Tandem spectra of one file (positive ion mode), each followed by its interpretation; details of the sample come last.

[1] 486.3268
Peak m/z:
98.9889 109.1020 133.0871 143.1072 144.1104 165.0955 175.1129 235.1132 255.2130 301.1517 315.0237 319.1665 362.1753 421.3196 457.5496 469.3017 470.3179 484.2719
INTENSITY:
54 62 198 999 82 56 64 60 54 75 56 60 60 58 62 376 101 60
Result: Ion C22H48NO10+, likely [M+NH4]+ of C22H44O10; structure open. A better scan would help confirm this. Elutes at 4.2 min.
Peaks:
m/z 143.1072 C8H15O2+
m/z 469.3017 C22H45O10+
Possible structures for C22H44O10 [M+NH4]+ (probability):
CCCCCC(=O)OCCOCCOCCOCCOCCOCCOCCOCCO (38%)
something else (62%)

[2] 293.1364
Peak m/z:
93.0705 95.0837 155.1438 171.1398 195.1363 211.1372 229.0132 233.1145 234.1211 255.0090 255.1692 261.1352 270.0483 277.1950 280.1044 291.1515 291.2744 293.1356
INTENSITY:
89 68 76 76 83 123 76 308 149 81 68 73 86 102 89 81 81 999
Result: Ion formula probably C14H22NaO5+. Elutes at 4.2 min.

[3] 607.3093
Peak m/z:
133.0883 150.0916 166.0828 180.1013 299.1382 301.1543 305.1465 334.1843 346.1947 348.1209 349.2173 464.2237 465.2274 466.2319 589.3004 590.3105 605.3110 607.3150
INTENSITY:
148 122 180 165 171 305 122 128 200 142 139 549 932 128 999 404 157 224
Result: Ion C33H43N4O7+, likely [M+H]+ of C33H42N4O7; structure open. A better scan would help confirm this. Elutes at 4.2 min.
Peaks:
m/z 150.0916 C9H12NO+
m/z 166.0828 C4H12N3O4+
m/z 180.1013 C10H14NO2+
m/z 299.1382 C17H19N2O3+
m/z 301.1543 C17H21N2O3+
m/z 334.1843 C15H28NO7+
m/z 346.1947 C15H28N3O6+
m/z 349.2173 C24H29O2+
m/z 464.2237 C31H30NO3+
m/z 465.2274 C28H33O6+
m/z 589.3004 C33H41N4O6+
m/z 590.3105 C33H42N4O6+•

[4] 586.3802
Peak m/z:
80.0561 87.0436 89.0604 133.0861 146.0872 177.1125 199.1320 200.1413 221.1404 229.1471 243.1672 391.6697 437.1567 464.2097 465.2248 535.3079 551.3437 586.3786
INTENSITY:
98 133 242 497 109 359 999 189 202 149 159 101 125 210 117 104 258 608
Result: Ion formula probably C27H56NO12+. A better scan would help confirm this. Elutes at 4.1 min.
Peaks:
m/z 87.0436 C4H7O2+
m/z 89.0604 C4H9O2+
m/z 133.0861 C6H13O3+
m/z 177.1125 C8H17O4+
m/z 199.1320 C11H19O3+
m/z 221.1404 C13H19NO2+•
m/z 229.1471 C15H19NO+•
m/z 551.3437 C27H51O11+
m/z 586.3786 C27H56NO12+ (precursor)

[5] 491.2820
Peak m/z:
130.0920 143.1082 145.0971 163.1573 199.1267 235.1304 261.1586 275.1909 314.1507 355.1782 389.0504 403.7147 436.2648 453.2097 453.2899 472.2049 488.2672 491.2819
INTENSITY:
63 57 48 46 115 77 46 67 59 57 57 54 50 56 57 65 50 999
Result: Ion formula probably C22H44NaO10+. This ion alone may not settle the call. Elutes at 4.3 min.

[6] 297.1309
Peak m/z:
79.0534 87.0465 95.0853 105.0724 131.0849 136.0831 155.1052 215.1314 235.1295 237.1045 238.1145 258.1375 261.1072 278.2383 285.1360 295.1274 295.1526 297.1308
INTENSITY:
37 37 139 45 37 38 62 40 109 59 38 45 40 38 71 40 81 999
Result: Ion formula probably C13H22NaO6+. Elutes at 4.3 min.

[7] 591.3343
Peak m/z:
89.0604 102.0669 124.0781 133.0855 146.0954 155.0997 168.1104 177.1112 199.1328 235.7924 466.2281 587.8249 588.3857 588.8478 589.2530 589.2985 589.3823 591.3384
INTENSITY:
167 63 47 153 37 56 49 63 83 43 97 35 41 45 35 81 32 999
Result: By mass alone: 146.0954 C10H12N+, 89.0604 C4H9O2+. No formula scored well. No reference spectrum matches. Elutes at 4.1 min.

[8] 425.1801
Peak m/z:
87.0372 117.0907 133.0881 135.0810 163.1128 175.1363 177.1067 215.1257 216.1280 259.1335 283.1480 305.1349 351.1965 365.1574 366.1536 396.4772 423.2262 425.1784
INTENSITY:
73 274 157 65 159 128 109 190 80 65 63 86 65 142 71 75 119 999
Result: Ion formula probably C19H30NaO9+. A better scan would help confirm this. Elutes at 4.1 min.

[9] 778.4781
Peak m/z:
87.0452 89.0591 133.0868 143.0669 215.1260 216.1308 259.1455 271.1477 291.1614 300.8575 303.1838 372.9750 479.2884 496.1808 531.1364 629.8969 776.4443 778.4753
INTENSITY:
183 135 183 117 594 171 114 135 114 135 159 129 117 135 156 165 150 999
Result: The ion is C35H72NO17+. A better scan would help confirm this. Elutes at 4.0 min.

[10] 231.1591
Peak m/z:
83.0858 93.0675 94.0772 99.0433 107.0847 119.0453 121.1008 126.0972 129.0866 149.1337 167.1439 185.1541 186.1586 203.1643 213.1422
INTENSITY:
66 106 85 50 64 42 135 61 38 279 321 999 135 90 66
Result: Ion C12H23O4+, likely [M+H]+ of C12H22O4; structure open. A better scan would help confirm this. Elutes at 4.2 min.
Peaks:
m/z 83.0858 C6H11+
m/z 99.0433 C5H7O2+
m/z 107.0847 C8H11+
m/z 121.1008 C9H13+
m/z 185.1541 C11H21O2+
m/z 203.1643 C11H23O3+

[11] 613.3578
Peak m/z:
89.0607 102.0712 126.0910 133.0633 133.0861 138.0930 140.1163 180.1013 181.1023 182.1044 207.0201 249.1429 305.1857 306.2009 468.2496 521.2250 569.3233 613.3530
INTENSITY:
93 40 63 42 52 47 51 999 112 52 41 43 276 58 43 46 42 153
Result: Ion C33H49N4O7+, likely [M+H]+ of C33H48N4O7; structure open. A better scan would help confirm this. Elutes at 4.1 min.
Peaks:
m/z 126.0910 C7H12NO+
m/z 180.1013 C10H14NO2+
m/z 249.1429 C10H21N2O5+
m/z 305.1857 C17H25N2O3+
m/z 306.2009 C13H28N3O5+
m/z 569.3233 C32H45N2O7+
m/z 613.3530 C33H49N4O7+ (precursor)

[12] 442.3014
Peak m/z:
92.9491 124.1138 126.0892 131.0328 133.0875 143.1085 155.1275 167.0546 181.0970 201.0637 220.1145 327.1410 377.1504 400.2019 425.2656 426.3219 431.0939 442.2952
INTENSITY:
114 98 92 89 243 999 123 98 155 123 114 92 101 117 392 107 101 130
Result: Ion formula probably C20H44NO9+. A better scan would help confirm this. Some main peaks are unassigned, so the spectrum may be mixed. Elutes at 4.2 min.

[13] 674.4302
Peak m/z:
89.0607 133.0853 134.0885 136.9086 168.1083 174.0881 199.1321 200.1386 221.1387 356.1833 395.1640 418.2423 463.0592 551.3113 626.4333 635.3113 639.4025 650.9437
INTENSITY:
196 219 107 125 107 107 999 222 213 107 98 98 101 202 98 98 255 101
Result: Ion C31H64NO14+, likely [M+NH4]+ of C31H60O14; structure open. A better scan would help confirm this. Elutes at 4.2 min.
Peaks:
m/z 133.0853 C6H13O3+
m/z 199.1321 C11H19O3+
m/z 221.1387 C10H21O5+
m/z 356.1833 C21H26NO4+

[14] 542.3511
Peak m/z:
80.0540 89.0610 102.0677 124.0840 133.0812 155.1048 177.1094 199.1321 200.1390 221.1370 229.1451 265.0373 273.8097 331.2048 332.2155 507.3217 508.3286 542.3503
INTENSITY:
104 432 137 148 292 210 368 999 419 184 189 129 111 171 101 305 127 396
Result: Ion formula probably C25H52NO11+. A better scan would help confirm this. Elutes at 4.1 min.

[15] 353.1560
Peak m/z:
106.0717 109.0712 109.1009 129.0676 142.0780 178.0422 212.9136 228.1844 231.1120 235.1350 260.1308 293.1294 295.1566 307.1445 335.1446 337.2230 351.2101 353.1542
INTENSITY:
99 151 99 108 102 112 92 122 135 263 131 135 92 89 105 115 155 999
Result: Ion formula probably C16H26NaO7+. A better scan would help confirm this. Elutes at 4.2 min.

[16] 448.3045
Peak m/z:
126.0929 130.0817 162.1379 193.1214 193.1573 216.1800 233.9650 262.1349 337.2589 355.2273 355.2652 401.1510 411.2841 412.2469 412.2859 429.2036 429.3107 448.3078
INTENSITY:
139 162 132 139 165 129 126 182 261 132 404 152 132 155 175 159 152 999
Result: Ion formula probably C26H42NO5+. Elutes at 4.3 min.

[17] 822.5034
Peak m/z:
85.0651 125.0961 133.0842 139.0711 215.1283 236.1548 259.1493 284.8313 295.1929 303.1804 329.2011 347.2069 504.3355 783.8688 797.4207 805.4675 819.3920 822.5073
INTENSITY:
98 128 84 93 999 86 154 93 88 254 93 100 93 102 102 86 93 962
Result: Ion C37H76NO18+, likely [M+NH4]+ of C37H72O18; structure open. A better scan would help confirm this. Elutes at 4.1 min.
Peaks:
m/z 85.0651 C5H9O+
m/z 125.0961 C8H13O+
m/z 215.1283 C11H19O4+
m/z 303.1804 C15H27O6+
m/z 347.2069 C17H31O7+
m/z 822.5073 C37H76NO18+ (precursor)
Possible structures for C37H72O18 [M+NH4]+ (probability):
O=C(O)CCCCCCCC(=O)OCCOCCOCCOCCOCCOCCOCCOCCOCCOCCOCCOCCOCCOCCO (in silico) (16%)
something else (84%)

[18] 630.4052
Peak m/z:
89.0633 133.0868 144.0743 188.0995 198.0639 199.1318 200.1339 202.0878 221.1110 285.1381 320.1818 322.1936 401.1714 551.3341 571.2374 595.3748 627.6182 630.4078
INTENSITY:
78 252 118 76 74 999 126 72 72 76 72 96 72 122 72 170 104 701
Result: Ion C29H60NO13+, likely [M+NH4]+ of C29H56O13; structure open. A better scan would help confirm this. Elutes at 4.1 min.
Peaks:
m/z 199.1318 C11H19O3+
m/z 630.4078 C29H60NO13+ (precursor)

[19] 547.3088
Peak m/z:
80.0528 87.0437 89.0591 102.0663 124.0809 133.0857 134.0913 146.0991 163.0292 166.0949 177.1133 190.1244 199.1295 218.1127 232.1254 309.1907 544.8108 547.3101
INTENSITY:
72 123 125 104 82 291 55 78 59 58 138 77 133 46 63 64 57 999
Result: Ion formula probably C27H47O11+. A better scan would help confirm this. Elutes at 4.1 min.

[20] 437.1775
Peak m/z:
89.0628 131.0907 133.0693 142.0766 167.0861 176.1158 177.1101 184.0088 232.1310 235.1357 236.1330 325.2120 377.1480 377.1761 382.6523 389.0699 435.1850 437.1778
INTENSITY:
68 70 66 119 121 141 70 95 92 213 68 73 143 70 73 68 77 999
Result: Ion formula probably C20H30NaO9+. A better scan would help confirm this. Elutes at 4.3 min.

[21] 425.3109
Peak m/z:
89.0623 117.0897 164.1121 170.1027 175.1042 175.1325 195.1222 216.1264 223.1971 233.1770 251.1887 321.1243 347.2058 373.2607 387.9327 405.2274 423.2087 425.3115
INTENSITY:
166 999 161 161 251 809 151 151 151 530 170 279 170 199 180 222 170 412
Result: Ion formula probably C21H45O8+. Elutes at 4.1 min.

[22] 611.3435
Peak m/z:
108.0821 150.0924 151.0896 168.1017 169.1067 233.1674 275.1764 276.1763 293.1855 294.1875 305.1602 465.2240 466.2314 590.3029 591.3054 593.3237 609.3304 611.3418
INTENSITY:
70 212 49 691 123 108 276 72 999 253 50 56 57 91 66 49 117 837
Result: Ion C33H47N4O7+, likely [M+H]+ of C33H46N4O7; structure open. Class: Tetrapyrroles and derivatives. A better scan would help confirm this. Elutes at 4.3 min.
Peaks:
m/z 168.1017 C9H14NO2+
m/z 275.1764 C16H23N2O2+
m/z 293.1855 C16H25N2O3+
m/z 465.2240 C28H33O6+
m/z 466.2314 C26H32N3O5+
m/z 611.3418 C33H47N4O7+ (precursor)

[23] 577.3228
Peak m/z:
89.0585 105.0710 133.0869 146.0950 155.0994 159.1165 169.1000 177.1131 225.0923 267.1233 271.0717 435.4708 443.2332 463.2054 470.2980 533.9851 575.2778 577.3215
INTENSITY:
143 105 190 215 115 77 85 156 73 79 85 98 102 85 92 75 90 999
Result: Ion formula probably C28H49O12+. A better scan would help confirm this. Elutes at 4.1 min.

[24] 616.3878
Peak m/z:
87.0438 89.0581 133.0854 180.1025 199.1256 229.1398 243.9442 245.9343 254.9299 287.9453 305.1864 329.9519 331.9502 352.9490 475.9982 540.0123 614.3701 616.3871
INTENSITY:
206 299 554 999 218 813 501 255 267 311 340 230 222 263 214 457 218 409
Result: Ion formula probably C28H58NO13+. A better scan would help confirm this. Some main peaks are unassigned, so the spectrum may be mixed. Elutes at 4.1 min.

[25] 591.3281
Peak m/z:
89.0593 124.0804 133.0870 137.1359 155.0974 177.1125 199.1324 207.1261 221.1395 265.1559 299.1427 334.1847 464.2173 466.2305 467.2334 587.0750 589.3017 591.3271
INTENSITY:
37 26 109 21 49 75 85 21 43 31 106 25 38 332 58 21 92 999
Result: Ion formula probably C29H52O10P+. Elutes at 4.1 min.
Peaks:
m/z 89.0593 C4H9O2+
m/z 177.1125 C8H17O4+
m/z 199.1324 C11H19O3+
m/z 265.1559 C12H26O4P+
m/z 299.1427 C22H19O+
m/z 464.2173 C21H37O9P+•
m/z 591.3271 C29H52O10P+ (precursor)
Possible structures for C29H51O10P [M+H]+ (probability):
CCCCCCCCCCc1ccc(OCC2COCCOCCOCCOCCOCCO2)c(P(=O)(O)O)c1 (14%)
CCCCCCCCCCc1cccc(P(=O)(O)O)c1OCC1COCCOCCOCCOCCOCCO1 (3%)
something else (83%)

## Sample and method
Source: Homo sapiens
Acquired on: maXis impact HD
Sample: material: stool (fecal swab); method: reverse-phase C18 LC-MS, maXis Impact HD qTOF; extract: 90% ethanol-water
Dataset: American Gut Phase 1 - Metabolomics
Repository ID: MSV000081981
